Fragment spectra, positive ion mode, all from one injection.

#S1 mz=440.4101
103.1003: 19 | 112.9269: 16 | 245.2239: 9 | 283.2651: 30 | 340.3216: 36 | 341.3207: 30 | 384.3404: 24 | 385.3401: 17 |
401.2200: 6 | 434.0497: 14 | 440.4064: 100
Likely formula C27H53NO3 ([M+H]+, ion C27H54NO3+). This scan alone may not settle the call. (p = 0.82). Retention 401 s.
Peak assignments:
  440.4064 = C27H54NO3+ precursor
  341.3207 = C25H41+ (loss of C2H13NO3)
  340.3216 = C21H42NO2+ (loss of C6H12O)
  283.2651 = C18H35O2+ (loss of C9H19NO)
Possible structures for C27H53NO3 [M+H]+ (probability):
  CCCCCCCCCCCCCCCC(=O)OCCN1C(C)(C)CC(O)CC1(C)C (in silico), p=0.18
  something else, p=0.82

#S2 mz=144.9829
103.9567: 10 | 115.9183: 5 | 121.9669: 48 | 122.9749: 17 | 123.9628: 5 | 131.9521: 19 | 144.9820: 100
Tentative composition C2H7ClO3P+. This scan alone may not settle the call. Retention 490 s.

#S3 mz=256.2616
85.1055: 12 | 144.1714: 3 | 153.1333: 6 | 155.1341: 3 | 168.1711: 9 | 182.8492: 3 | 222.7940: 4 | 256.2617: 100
Tentative composition C16H34NO+. This scan alone may not settle the call. Retention 471 s.

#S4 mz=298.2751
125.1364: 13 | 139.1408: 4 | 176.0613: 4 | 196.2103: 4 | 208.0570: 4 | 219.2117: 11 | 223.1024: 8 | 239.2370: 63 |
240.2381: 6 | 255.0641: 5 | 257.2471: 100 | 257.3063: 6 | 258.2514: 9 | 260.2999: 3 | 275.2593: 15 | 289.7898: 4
Ion formula C18H36NO2+; adduct and structure open. This scan alone may not settle the call. (p = 0.92). Retention 460 s.
Peak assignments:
  257.2471 = C16H33O2+ (loss of C2H3N)
  239.2370 = C16H31O+ (loss of C2H5NO)
  219.2117 = C16H27+ (loss of C2H9NO2)

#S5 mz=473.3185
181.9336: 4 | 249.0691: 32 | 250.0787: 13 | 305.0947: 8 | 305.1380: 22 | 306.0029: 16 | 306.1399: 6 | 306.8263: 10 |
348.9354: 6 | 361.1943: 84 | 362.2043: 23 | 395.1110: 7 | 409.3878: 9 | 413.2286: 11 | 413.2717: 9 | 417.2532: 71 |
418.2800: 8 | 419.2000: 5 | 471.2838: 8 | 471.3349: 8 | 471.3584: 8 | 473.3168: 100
Likely formula C29H45O3P ([M+H]+, ion C29H46O3P+). Class: Benzene and substituted derivatives. This scan alone may not settle the call. (p = 0.88). Retention 507 s.
Peak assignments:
  473.3168 = C29H46O3P+ precursor
  417.2532 = C25H38O3P+ (loss of C4H8)
  361.1943 = C21H30O3P+ (loss of C8H16)
Possible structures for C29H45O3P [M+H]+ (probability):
  CC(C)(C)c1ccc(OP(C)(=O)Oc2ccc(C(C)(C)C)cc2C(C)(C)C)c(C(C)(C)C)c1, p=0.22
  bis(2,4-ditert-butylphenyl) methyl phosphite, COP(Oc1ccc(C(C)(C)C)cc1C(C)(C)C)Oc1ccc(C(C)(C)C)cc1C(C)(C)C, p=0.12
  Cc1cc(C(C)(C)C)c(OP(O)Oc2ccc(C(C)(C)C)cc2C(C)(C)C)c(C(C)(C)C)c1, p=0.10
  something else, p=0.56

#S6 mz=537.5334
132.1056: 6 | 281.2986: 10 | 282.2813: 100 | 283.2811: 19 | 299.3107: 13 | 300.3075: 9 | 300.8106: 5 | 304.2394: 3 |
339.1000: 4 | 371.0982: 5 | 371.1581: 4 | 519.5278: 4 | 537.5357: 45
Likely N-[2-(hexadecanoylamino)ethyl]hexadecanamide, CCCCCCCCCCCCCCCC(=O)NCCNC(=O)CCCCCCCCCCCCCCC or a close isomer (C34H68N2O2, [M+H]+). Class: Fatty Acyls. (p = 0.70). Retention 510 s.
Peak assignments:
  537.5357 = C34H69N2O2+ precursor
  519.5278 = C34H67N2O+ (loss of H2O)
  282.2813 = C18H36NO+
Possible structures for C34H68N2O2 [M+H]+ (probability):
  N-[2-(hexadecanoylamino)ethyl]hexadecanamide, CCCCCCCCCCCCCCCC(=O)NCCNC(=O)CCCCCCCCCCCCCCC, p=0.70
  something else, p=0.30

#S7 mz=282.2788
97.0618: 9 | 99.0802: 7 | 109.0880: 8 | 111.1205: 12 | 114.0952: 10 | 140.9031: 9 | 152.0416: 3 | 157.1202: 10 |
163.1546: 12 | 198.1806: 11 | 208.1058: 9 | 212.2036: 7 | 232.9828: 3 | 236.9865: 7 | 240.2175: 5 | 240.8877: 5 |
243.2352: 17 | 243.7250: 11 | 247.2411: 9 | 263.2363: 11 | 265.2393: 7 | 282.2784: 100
Ion formula C18H36NO+; adduct and structure open. This scan alone may not settle the call. Retention 436 s.

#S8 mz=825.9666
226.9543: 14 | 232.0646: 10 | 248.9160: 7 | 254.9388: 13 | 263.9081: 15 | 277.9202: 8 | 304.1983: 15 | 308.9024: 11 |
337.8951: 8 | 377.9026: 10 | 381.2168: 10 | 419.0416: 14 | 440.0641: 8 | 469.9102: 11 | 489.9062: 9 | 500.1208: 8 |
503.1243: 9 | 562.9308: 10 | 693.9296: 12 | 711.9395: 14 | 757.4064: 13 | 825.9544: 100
Losses from the precursor: C5H8O4 to 693.9296. Retention 386 s.

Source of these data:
Source: Staphylococcus aureus
Instrument: maXis
This injection: material: bacterial isolate extract; extract: ethyl acetate/methanol 50/50, SPE Oasis HLB; clinical group: atopic dermatitis
Dataset: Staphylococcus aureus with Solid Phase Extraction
Tags: metabolomics, LC-MS
Repository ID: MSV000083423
